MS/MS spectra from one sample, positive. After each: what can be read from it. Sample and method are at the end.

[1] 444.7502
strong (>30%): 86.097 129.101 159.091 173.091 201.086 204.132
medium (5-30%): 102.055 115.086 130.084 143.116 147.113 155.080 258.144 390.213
Low-mass fragments fit 173.091 C7H13N2O3+, 159.091 C10H11N2+, 115.086 C5H11N2O+, 102.055 C4H8NO2+, 86.097 C5H12N+. Possible markers: 159.091 (tryptophan immonium), 86.097 (leucine or isoleucine immonium). RT 3.2 min.

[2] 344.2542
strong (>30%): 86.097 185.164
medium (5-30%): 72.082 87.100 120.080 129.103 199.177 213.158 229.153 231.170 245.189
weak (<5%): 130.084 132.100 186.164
Tentatively Val-Leu-Ile, CCC(C)C(NC(=O)C(CC(C)C)NC(=O)C(N)C(C)C)C(=O)O or a related isomer (C17H33N3O4, [M+H]+). Likely class: Polypeptides. (p = 0.51). RT 3.2 min.
Peak assignments: 86.097 C5H12N+; 120.080 C8H10N+; 185.164 C10H21N2O+; 213.158 C11H21N2O2+; 231.170 C11H23N2O3+

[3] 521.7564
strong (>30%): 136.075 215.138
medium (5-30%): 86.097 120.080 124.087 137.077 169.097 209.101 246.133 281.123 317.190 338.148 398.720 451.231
Low-mass fragments fit 86.097 C5H12N+. RT 3.1 min.

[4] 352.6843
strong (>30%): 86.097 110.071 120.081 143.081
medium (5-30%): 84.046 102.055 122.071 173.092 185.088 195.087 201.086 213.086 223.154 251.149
Low-mass fragments fit 143.081 C6H11N2O2+, 122.071 C6H8N3+, 120.081 C8H10N+, 110.071 C5H8N3+, 102.055 C4H8NO2+, 86.097 C5H12N+. Possible markers: 120.081 (phenylalanine immonium), 110.071 (histidine immonium), 86.097 (leucine or isoleucine immonium). RT 3.4 min.

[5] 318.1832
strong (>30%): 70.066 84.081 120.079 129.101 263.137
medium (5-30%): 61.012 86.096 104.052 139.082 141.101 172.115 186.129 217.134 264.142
Low-mass fragments fit 86.096 C5H12N+, 84.081 C5H10N+, 70.066 C4H8N+. Possible markers: 86.096 (leucine or isoleucine immonium), 84.081 (lysine or pipecolate immonium), 70.066 (proline immonium). RT 3.2 min.

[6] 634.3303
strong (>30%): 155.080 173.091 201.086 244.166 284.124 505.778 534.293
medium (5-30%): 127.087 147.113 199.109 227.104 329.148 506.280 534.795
Low-mass fragments fit 173.091 C7H13N2O3+, 127.087 C6H11N2O+. RT 3.2 min.

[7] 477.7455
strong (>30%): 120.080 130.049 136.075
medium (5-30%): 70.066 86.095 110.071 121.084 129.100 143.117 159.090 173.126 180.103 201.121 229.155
Low-mass fragments fit 159.090 C10H11N2+, 136.075 C8H10NO+, 130.049 C5H8NO3+, 120.080 C8H10N+, 86.095 C5H12N+, 70.066 C4H8N+. Possible markers: 159.090 (tryptophan immonium), 136.075 (tyrosine immonium), 120.080 (phenylalanine immonium). RT 3.5 min.

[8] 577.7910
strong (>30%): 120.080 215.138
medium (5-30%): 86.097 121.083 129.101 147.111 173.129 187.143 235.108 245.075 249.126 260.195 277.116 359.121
Low-mass fragments fit 120.080 C8H10N+. Possible markers: 120.080 (phenylalanine immonium). RT 3.5 min.

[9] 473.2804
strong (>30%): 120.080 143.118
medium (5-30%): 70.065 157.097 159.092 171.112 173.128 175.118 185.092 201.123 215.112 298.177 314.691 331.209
C22H41N4O5S+; most likely C22H40N4O5S as [M+H]+. No structure assigned. This scan alone may not settle the call. (p = 0.75). RT 3.5 min.
Peak assignments: 70.065 C4H8N+; 120.080 C8H10N+; 143.118 C7H15N2O+; 157.097 C7H13N2O2+; 171.112 C8H15N2O2+; 173.128 C8H17N2O2+; 175.118 C6H15N4O2+; 185.092 C8H13N2O3+; 201.123 C9H17N2O3+; 298.177 C16H26O5+•

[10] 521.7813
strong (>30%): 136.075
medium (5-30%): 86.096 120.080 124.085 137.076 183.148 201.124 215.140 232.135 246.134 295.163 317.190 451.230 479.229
Low-mass fragments fit 120.080 C8H10N+, 86.096 C5H12N+. RT 3.1 min.

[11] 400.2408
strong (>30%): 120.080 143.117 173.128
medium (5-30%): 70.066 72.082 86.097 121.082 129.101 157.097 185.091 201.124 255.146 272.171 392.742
Low-mass fragments fit 157.097 C7H13N2O2+, 120.080 C8H10N+, 86.097 C5H12N+. Possible markers: 120.080 (phenylalanine immonium), 86.097 (leucine or isoleucine immonium). RT 3.3 min.

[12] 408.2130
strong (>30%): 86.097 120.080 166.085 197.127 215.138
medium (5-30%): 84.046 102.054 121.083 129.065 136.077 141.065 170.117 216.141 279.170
Tentatively Glu-Ile-Phe, CCC(C)C(NC(=O)C(N)CCC(=O)O)C(=O)NC(Cc1ccccc1)C(=O)O or a related isomer (C20H29N3O6, [M+H]+). Likely class: Polypeptides. (p = 0.53). RT 3.3 min.
Possible structures for C20H29N3O6 [M+H]+ (probability): Glu-Leu-Phe, CC(C)CC(NC(=O)C(N)CCC(=O)O)C(=O)NC(Cc1ccccc1)C(=O)O (30%); Glu-Ile-Phe, CCC(C)C(NC(=O)C(N)CCC(=O)O)C(=O)NC(Cc1ccccc1)C(=O)O (28%); none of these (42%)
Peak assignments: 86.097 C5H12N+; 102.054 C4H8NO2+; 120.080 C8H10N+; 129.065 C5H9N2O2+; 141.065 C6H9N2O2+; 166.085 C9H12NO2+; 170.117 C9H16NO2+; 197.127 C10H17N2O2+; 215.138 C10H19N2O3+; 279.170 C15H23N2O3+

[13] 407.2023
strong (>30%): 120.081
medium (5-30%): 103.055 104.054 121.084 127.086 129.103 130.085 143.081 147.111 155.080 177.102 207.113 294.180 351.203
Low-mass fragments fit 143.081 C6H11N2O2+, 127.086 C6H11N2O+, 120.081 C8H10N+, 103.055 C8H7+. Possible markers: 120.081 (phenylalanine immonium). RT 3.5 min.

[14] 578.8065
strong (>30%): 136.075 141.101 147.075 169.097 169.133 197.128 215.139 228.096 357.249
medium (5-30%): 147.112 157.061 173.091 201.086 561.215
Low-mass fragments fit 173.091 C7H13N2O3+, 147.112 C6H15N2O2+, 136.075 C8H10NO+. Possible markers: 136.075 (tyrosine immonium). RT 3.2 min.

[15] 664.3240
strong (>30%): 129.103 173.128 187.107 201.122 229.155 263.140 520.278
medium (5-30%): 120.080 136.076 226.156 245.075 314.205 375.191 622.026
Low-mass fragments fit 136.076 C8H10NO+, 120.080 C8H10N+. Possible markers: 136.076 (tyrosine immonium), 120.080 (phenylalanine immonium). RT 3.4 min.

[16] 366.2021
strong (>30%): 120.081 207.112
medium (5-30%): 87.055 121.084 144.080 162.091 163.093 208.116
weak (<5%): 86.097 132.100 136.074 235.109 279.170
C18H28N3O5+; most likely C18H27N3O5 as [M+H]+. No structure assigned. Likely class: Polypeptides. (p = 1.00). RT 3.3 min.
Possible structures for C18H27N3O5 [M+H]+ (probability): Ser-Phe-Leu, CC(C)CC(NC(=O)C(Cc1ccccc1)NC(=O)C(N)CO)C(=O)O (23%); Ser-Phe-Ile, CCC(C)C(NC(=O)C(Cc1ccccc1)NC(=O)C(N)CO)C(=O)O (15%); none of these (62%)
Peak assignments: 87.055 C3H7N2O+; 120.081 C8H10N+; 144.080 C10H10N+; 162.091 C10H12NO+; 207.112 C11H15N2O2+; 279.170 C15H23N2O3+ (C3H5NO2 lost)

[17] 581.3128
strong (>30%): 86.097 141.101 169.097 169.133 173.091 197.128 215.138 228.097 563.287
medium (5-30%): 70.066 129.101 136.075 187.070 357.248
Low-mass fragments fit 173.091 C7H13N2O3+, 169.133 C9H17N2O+, 136.075 C8H10NO+, 86.097 C5H12N+, 70.066 C4H8N+. Possible markers: 136.075 (tyrosine immonium), 86.097 (leucine or isoleucine immonium), 70.066 (proline immonium). RT 3.2 min.

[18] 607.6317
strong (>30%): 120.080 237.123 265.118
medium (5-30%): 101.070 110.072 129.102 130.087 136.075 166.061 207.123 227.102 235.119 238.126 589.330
Low-mass fragments fit 129.102 C6H13N2O+, 120.080 C8H10N+, 101.070 C4H9N2O+. Possible markers: 120.080 (phenylalanine immonium). RT 3.3 min.

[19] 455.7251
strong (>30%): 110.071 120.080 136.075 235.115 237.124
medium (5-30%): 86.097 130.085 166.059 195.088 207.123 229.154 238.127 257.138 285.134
Low-mass fragments fit 120.080 C8H10N+, 110.071 C5H8N3+, 86.097 C5H12N+. Possible markers: 120.080 (phenylalanine immonium), 110.071 (histidine immonium), 86.097 (leucine or isoleucine immonium). RT 3.3 min.

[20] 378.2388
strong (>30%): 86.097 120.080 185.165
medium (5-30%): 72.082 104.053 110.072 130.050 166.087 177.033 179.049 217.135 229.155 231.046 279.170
Tentatively Val-Ile-Phe, CCC(C)C(NC(=O)C(N)C(C)C)C(=O)NC(Cc1ccccc1)C(=O)O or a related isomer (C20H31N3O4, [M+H]+). Likely class: Polypeptides. (p = 0.52). RT 3.4 min.
Possible structures for C20H31N3O4 [M+H]+ (probability): Val-Leu-Phe, CC(C)CC(NC(=O)C(N)C(C)C)C(=O)NC(Cc1ccccc1)C(=O)O (19%); Val-Ile-Phe, CCC(C)C(NC(=O)C(N)C(C)C)C(=O)NC(Cc1ccccc1)C(=O)O (8%); none of these (73%)
Peak assignments: 86.097 C5H12N+; 120.080 C8H10N+; 130.050 C5H8NO3+; 179.049 C13H7O+; 185.165 C10H21N2O+; 229.155 C11H21N2O3+; 279.170 C15H23N2O3+ (C5H9NO lost)

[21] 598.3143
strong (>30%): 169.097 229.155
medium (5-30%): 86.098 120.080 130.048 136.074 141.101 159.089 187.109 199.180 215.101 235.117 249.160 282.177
Low-mass fragments fit 169.097 C8H13N2O2+, 120.080 C8H10N+. Possible markers: 120.080 (phenylalanine immonium). RT 3.3 min.

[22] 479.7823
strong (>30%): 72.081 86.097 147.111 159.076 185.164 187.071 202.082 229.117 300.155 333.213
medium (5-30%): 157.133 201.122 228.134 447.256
Low-mass fragments fit 147.111 C6H15N2O2+, 86.097 C5H12N+, 72.081 C4H10N+. RT 3.1 min.

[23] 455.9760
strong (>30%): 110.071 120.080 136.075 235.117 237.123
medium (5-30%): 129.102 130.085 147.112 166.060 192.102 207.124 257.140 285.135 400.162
Low-mass fragments fit 147.112 C6H15N2O2+, 120.080 C8H10N+. Possible markers: 120.080 (phenylalanine immonium). RT 3.3 min.

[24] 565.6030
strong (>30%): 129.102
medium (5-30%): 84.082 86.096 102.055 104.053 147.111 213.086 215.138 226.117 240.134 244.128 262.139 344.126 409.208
Low-mass fragments fit 129.102 C6H13N2O+, 102.055 C4H8NO2+, 86.096 C5H12N+. RT 3.2 min.

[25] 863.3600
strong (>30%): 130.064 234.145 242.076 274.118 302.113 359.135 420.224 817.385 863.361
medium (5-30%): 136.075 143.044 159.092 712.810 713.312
Low-mass fragments fit 136.075 C8H10NO+, 130.064 C9H8N+. Possible markers: 136.075 (tyrosine immonium), 130.064 (indole methylene). RT 3.3 min.

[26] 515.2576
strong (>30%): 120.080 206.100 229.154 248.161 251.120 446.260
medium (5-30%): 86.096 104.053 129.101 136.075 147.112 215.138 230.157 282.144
Low-mass fragments fit 147.112 C6H15N2O2+, 136.075 C8H10NO+, 120.080 C8H10N+, 86.096 C5H12N+. Possible markers: 120.080 (phenylalanine immonium), 86.096 (leucine or isoleucine immonium). Candidate ion formulas, none certain: C28H39N2O5S+, score 0.23. RT 3.3 min.

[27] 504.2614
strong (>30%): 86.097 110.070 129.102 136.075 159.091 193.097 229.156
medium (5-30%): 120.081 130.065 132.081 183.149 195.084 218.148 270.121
Low-mass fragments fit 159.091 C10H11N2+, 132.081 C9H10N+, 130.065 C9H8N+, 129.102 C6H13N2O+, 120.081 C8H10N+, 110.070 C5H8N3+, 86.097 C5H12N+. Possible markers: 159.091 (tryptophan immonium), 130.065 (indole methylene), 120.081 (phenylalanine immonium). RT 3.5 min.

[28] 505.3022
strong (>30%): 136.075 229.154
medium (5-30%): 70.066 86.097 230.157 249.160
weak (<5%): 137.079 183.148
Tentatively CCC(C)C(NC(=O)C1CCCN1C(=O)C(NC(=O)C(N)Cc1ccc(O)cc1)C(C)CC)C(=O)O or a related isomer (C26H40N4O6, [M+H]+). (p = 0.53). RT 3.4 min.
Peak assignments: 86.097 C5H12N+; 136.075 C8H10NO+; 183.148 C10H19N2O+; 229.154 C11H21N2O3+; 249.160 C14H21N2O2+

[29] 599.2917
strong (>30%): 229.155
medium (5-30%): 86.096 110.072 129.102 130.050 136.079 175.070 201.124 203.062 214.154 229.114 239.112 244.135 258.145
Low-mass fragments fit 130.050 C5H8NO3+, 86.096 C5H12N+. RT 3.2 min.

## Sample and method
Species: Mus musculus
MS platform: impact
Preparation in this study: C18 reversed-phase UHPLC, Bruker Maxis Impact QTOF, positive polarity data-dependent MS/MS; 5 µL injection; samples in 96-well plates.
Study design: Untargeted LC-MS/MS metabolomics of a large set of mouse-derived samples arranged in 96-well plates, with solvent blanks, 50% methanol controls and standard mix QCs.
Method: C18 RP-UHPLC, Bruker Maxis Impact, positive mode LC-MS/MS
Tags: GNPS, Metabolomics, mus musculus
